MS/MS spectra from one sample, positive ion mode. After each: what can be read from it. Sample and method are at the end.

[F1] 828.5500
mz[645.485]=100  mz[146.982]=93 [C2H5NaO4P+]  mz[86.096]=53 [C5H12N+]  mz[769.475]=44 [C43H71NaO8P+ (C3H9N lost)]  mz[828.549]=28 [C46H80NNaO8P+ (precursor)]  mz[184.073]=14  mz[95.085]=13 [C7H11+]  mz[645.384]=7  mz[568.530]=7 [C35H70NO4+]  mz[109.101]=7 [C8H13+]  mz[195.890]=6  mz[721.224]=6  mz[91.054]=6 [C7H7+]  mz[375.273]=6  mz[159.163]=5  mz[75.872]=5
-> C46H80NNaO8P+; most likely C46H80NO8P as [M+Na]+. No structure assigned. It comes off at 8.9 min.

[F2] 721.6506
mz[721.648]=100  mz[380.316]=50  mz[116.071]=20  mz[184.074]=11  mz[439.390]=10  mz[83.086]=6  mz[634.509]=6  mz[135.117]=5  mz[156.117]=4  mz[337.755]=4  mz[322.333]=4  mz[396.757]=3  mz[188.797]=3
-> By mass alone: 135.117 C10H15+, 116.071 C5H10NO2+, 83.086 C6H11+. It comes off at 8.9 min.

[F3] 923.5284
mz[645.233]=100  mz[551.204]=89  mz[923.523]=25 [C55H72N4NaO7+ (precursor)]  mz[595.195]=18 [C34H28N4NaO5+]  mz[569.215]=18 [C33H30N4NaO4+]  mz[627.219]=13 [C35H32N4NaO6+]  mz[601.244]=11  mz[416.239]=6  mz[398.135]=5 [C20H20N3O6+]  mz[268.000]=5
-> Tentative composition C55H72N4NaO7+. This ion alone may not settle the call. It comes off at 9.0 min.

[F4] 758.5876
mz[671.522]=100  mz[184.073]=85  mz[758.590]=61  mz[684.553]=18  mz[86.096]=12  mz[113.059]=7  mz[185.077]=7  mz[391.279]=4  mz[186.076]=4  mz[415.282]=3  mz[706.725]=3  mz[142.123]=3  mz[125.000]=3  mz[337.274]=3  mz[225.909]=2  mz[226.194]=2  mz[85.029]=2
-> By mass alone: 113.059 C6H9O2+, 86.096 C5H12N+. It comes off at 9.0 min.

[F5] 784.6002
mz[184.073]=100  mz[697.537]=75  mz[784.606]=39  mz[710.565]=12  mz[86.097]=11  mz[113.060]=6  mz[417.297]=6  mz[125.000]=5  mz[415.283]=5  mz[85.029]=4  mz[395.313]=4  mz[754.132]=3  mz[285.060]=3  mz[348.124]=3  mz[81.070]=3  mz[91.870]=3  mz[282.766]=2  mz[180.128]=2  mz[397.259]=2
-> By mass alone: 113.060 C6H9O2+, 86.097 C5H12N+. It comes off at 9.0 min.

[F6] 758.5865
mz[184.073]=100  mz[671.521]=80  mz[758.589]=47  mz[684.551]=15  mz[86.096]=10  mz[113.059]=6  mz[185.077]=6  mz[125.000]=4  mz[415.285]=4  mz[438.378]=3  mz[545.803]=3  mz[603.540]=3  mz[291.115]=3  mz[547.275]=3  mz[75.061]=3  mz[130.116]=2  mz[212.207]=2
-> By mass alone: 113.059 C6H9O2+, 86.096 C5H12N+. It comes off at 9.1 min.

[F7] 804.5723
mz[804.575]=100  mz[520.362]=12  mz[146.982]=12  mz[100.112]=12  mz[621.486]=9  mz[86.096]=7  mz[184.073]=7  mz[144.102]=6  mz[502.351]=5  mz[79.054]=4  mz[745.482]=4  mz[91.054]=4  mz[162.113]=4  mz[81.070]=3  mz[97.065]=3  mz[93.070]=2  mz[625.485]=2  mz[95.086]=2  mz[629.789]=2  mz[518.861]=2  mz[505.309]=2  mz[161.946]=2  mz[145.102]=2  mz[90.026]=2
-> By mass alone: 162.113 C7H16NO3+, 145.102 C11H13+, 144.102 C7H14NO2+, 100.112 C6H14N+, 97.065 C6H9O+, 95.086 C7H11+, 93.070 C7H9+, 91.054 C7H7+, 86.096 C5H12N+, 81.070 C6H9+, 79.054 C6H7+. It comes off at 9.2 min.

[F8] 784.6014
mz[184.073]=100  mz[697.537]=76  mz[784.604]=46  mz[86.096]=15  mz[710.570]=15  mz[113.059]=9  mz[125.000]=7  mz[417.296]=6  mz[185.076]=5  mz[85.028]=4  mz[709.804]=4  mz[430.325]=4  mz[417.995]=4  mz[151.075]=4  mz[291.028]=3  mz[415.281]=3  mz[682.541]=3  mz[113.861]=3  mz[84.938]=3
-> By mass alone: 113.059 C6H9O2+, 86.096 C5H12N+. It comes off at 9.3 min.

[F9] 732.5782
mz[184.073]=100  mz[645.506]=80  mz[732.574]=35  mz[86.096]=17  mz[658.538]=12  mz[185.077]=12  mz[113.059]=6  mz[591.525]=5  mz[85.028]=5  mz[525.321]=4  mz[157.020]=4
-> By mass alone: 113.059 C6H9O2+, 86.096 C5H12N+. It comes off at 9.4 min.

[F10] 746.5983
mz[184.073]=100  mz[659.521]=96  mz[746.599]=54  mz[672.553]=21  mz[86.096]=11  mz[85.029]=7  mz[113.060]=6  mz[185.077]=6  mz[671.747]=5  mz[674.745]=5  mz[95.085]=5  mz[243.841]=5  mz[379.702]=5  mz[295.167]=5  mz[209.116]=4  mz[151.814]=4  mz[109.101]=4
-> By mass alone: 113.060 C6H9O2+, 95.085 C7H11+, 86.096 C5H12N+, 85.029 C4H5O2+. It comes off at 9.5 min.

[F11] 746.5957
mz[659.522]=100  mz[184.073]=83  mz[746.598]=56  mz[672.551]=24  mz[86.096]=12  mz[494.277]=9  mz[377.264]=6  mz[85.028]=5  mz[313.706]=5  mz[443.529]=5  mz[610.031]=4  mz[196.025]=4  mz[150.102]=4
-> By mass alone: 86.096 C5H12N+, 85.028 C4H5O2+. It comes off at 9.5 min.

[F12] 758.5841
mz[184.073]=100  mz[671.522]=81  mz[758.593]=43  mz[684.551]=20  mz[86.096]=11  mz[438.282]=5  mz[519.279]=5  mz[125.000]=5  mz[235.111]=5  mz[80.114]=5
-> By mass alone: 86.096 C5H12N+. Formula candidates: C46H81NO5P+ (82% of fragment height). It comes off at 9.5 min.

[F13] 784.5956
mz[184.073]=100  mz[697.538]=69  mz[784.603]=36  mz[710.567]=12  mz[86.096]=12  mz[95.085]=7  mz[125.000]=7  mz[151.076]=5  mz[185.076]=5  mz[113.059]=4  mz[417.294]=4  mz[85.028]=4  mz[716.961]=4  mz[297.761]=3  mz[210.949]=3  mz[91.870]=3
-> By mass alone: 151.076 C9H11O2+, 95.085 C7H11+, 86.096 C5H12N+. It comes off at 9.5 min.

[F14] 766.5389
mz[625.518]=100  mz[341.304]=59 [C21H41O3+]  mz[184.073]=56 [C5H15NO4P+]  mz[81.070]=29 [C6H9+]  mz[95.086]=28 [C7H11+]  mz[236.148]=21 [C10H22NO5+]  mz[577.519]=19 [C37H69O4+]  mz[93.070]=17 [C7H9+]  mz[131.085]=17 [C10H11+]  mz[79.054]=16 [C6H7+]  mz[91.054]=16 [C7H7+]  mz[109.101]=15 [C8H13+]  mz[105.070]=12 [C8H9+]  mz[97.101]=11 [C7H13+]  mz[107.086]=11 [C8H11+]  mz[119.085]=10 [C9H11+]  mz[83.086]=10 [C6H11+]  mz[123.117]=9 [C9H15+]  mz[309.239]=8  mz[86.096]=7 [C5H12N+]  mz[135.115]=7  mz[145.101]=7 [C11H13+]  mz[502.401]=7 [C28H57NO4P+]  mz[723.587]=7  mz[133.101]=6 [C10H13+]  mz[484.799]=6  mz[159.117]=6 [C12H15+]  mz[173.133]=6 [C13H17+]
-> The ion is C43H77NO8P+. It comes off at 9.6 min.

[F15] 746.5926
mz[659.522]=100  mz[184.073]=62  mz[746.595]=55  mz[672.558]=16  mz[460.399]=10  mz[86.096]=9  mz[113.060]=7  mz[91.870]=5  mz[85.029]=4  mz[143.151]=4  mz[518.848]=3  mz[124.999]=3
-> By mass alone: 113.060 C6H9O2+, 86.096 C5H12N+. It comes off at 9.6 min.

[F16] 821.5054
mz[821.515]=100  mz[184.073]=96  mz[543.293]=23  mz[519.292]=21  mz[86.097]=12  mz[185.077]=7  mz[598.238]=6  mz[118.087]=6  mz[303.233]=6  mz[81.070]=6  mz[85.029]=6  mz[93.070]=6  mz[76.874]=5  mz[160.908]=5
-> By mass alone: 118.087 C5H12NO2+, 93.070 C7H9+, 86.097 C5H12N+, 85.029 C4H5O2+, 81.070 C6H9+. It comes off at 9.7 min.

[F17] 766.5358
mz[625.517]=100  mz[341.305]=59 [C21H41O3+]  mz[184.073]=57 [C5H15NO4P+]  mz[95.085]=30 [C7H11+]  mz[81.070]=27 [C6H9+]  mz[91.054]=26 [C7H7+]  mz[577.516]=20  mz[311.258]=20 [C19H35O3+]  mz[79.054]=17 [C6H7+]  mz[131.085]=17 [C10H11+]  mz[93.070]=17 [C7H9+]  mz[109.101]=16 [C8H13+]  mz[121.101]=14 [C9H13+]  mz[236.149]=14 [C10H22NO5+]  mz[119.085]=13 [C9H11+]  mz[105.070]=13 [C8H9+]  mz[161.132]=13 [C12H17+]  mz[117.070]=11 [C9H9+]  mz[135.117]=11 [C10H15+]  mz[133.101]=11 [C10H13+]  mz[86.096]=11 [C5H12N+]  mz[97.101]=10 [C7H13+]  mz[83.086]=10 [C6H11+]  mz[145.101]=9 [C11H13+]  mz[85.101]=8 [C6H13+]  mz[123.117]=8 [C9H15+]  mz[164.008]=8  mz[129.070]=8 [C10H9+]
-> The ion is C43H77NO8P+. It comes off at 9.7 min.

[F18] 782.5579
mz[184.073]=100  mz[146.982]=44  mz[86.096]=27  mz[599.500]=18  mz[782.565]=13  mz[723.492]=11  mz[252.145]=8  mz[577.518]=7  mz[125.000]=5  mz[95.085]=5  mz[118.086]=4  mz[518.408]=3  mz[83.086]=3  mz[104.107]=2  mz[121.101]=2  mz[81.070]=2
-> By mass alone: 95.085 C7H11+, 86.096 C5H12N+. It comes off at 9.7 min.

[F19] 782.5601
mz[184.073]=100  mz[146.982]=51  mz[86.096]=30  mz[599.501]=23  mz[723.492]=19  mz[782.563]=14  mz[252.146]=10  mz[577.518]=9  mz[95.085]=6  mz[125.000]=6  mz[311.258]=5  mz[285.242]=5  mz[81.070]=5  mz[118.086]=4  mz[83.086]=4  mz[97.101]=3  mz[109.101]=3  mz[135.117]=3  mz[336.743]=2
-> By mass alone: 95.085 C7H11+, 86.096 C5H12N+. It comes off at 9.8 min.

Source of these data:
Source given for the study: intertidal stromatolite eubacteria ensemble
Instrument: Q Exactive
Preparation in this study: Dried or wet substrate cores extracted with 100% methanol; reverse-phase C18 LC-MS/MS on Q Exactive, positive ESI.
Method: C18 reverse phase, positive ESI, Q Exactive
Setting: Inflow of pool
Core depth: bottom
Time: day 1
Material: stromatolite substrate core
Extract: methanol (100%)
Project: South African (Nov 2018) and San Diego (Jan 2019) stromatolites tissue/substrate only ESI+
